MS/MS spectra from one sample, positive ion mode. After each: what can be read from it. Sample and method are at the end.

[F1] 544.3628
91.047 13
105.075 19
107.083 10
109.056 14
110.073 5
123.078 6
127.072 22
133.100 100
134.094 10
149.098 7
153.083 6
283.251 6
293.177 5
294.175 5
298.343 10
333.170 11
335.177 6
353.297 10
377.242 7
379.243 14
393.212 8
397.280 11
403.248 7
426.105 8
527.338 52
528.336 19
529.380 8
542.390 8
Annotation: No confident match or formula. Observed at 1862 s.

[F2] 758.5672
283.264 100 C18H35O2+
284.267 19
741.540 15 C38H77O13+ (NH3 lost)
742.539 9
756.544 6
758.564 79 precursor
Annotation: [M+NH4]+ of C38H76O13; a weak lead is CCCCCCCCCCCCCCCC(=O)OCCOCCOCCOCCOCCOCCOCCOCCOCCOCCOCCO or something close to it. Confidence 0.68. Observed at 1858 s.
Possible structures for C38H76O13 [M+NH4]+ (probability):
CCCCCCCCCCCCCCCC(=O)OCCOCCOCCOCCOCCOCCOCCOCCOCCOCCOCCO: 0.68
not listed: 0.32

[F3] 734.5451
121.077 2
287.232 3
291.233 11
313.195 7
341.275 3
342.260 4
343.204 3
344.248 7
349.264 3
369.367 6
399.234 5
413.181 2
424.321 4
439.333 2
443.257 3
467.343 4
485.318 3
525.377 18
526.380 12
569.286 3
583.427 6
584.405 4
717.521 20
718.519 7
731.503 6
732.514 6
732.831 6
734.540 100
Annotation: Mass differences fit NH3 to 717.521. Candidate ion formulas, none certain: C45H72N3O5+ 0.15; C38H76N3O10+ 0.09. Observed at 1773 s.

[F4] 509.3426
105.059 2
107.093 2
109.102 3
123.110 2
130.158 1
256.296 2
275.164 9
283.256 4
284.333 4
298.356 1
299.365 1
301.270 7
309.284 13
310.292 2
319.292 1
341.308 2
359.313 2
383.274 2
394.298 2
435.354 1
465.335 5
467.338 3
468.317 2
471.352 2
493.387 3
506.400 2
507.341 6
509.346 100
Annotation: Fragments with one fitting formula: 130.158 C8H20N+, 109.102 C8H13+. Observed at 1850 s.

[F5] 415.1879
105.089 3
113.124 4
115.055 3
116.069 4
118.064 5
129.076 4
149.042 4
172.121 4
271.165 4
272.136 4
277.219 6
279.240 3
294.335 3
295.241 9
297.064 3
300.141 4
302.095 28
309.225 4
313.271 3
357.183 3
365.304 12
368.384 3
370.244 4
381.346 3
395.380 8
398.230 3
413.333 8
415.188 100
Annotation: Fragments with one fitting formula: 116.069 C5H10NO2+, 105.089 C5H13O2+. Observed at 1871 s.

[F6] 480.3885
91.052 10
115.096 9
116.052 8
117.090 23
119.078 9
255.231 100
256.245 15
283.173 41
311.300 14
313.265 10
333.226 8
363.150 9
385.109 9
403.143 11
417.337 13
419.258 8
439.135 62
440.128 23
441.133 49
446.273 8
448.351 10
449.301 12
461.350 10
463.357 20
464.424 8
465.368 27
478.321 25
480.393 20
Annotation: Mass differences fit NH3 to 463.357. Observed at 1856 s.

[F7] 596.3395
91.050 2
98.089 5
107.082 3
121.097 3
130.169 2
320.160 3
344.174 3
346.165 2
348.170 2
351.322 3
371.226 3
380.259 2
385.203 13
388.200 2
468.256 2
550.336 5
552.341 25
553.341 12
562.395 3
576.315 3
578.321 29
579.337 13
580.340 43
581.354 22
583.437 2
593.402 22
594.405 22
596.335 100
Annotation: Mass differences fit H2O to 578.321, CH2O2 to 550.336. Observed at 1752 s.

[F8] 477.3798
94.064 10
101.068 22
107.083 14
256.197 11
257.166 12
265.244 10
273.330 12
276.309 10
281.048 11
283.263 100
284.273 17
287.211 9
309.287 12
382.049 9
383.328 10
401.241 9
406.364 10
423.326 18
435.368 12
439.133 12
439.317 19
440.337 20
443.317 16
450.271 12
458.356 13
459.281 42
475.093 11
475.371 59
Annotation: Ion formula probably C26H53O7+. This ion alone may not settle the call. Much of the strong signal is not assigned to this ion. Observed at 1883 s.

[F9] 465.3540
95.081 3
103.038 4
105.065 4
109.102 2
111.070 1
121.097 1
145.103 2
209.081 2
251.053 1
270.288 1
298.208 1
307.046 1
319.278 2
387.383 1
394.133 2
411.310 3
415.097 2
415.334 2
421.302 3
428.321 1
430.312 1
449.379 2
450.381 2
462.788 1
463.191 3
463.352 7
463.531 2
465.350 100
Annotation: Mass differences fit H2O + NH3 to 430.312. Fragments with one fitting formula: 109.102 C8H13+, 103.038 C4H7O3+. Observed at 1773 s.

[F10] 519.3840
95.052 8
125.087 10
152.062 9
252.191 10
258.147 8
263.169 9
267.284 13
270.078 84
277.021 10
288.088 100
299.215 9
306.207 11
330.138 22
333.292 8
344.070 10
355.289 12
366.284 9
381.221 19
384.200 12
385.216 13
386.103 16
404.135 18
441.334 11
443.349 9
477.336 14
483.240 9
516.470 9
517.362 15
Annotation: Mass differences fit C3H6 to 477.336, C6H6 to 441.334. Observed at 1749 s.

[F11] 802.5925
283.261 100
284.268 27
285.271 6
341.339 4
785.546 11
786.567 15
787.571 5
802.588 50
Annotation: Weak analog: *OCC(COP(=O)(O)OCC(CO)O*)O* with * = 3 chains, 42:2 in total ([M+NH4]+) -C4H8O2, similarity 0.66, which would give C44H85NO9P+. Observed at 1851 s.

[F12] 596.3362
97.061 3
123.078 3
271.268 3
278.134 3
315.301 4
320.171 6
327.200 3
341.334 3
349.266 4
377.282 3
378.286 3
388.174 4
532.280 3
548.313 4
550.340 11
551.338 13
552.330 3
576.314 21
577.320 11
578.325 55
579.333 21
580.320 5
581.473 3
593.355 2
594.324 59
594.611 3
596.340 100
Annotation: Mass differences fit H2O to 578.325. Candidate ion formulas, none certain: C30H50N3O7S+ 0.17. Observed at 1855 s.

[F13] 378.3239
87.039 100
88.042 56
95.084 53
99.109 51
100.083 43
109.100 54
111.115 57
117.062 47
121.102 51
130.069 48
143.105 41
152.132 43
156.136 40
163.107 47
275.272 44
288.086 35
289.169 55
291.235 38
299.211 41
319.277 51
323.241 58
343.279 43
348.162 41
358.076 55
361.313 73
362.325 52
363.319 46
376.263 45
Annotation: Fragments with one fitting formula: 121.102 C9H13+, 111.115 C8H15+. Observed at 1819 s.

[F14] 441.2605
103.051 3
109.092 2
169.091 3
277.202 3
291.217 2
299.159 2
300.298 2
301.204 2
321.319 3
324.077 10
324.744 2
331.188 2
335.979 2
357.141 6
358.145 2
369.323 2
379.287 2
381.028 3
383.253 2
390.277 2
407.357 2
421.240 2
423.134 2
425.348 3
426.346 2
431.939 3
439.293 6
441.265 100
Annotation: Composition C22H42KO6+; not identified further. This ion alone may not settle the call. Observed at 1783 s.

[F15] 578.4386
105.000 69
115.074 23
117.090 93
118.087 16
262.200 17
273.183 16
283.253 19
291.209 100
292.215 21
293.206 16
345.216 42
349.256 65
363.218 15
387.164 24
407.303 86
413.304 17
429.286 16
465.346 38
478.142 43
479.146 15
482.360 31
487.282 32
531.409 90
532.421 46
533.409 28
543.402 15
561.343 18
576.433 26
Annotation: Mass differences fit H2O + NH3 to 543.402, CH3NO to 533.409. Fragments with one fitting formula: 118.087 C5H12NO2+. Observed at 1794 s.

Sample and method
Organism or sample type: Bacteria (unidentified marine isolate)
MS platform: micrOTOF-Q II
Preparation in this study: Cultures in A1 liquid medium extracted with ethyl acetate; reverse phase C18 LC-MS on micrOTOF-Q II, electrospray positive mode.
Insecticidal activity class: C
Material: bacterial culture extract
Method: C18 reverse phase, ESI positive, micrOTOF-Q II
Extract: ethyl acetate
Medium: A1 liquid medium
Project: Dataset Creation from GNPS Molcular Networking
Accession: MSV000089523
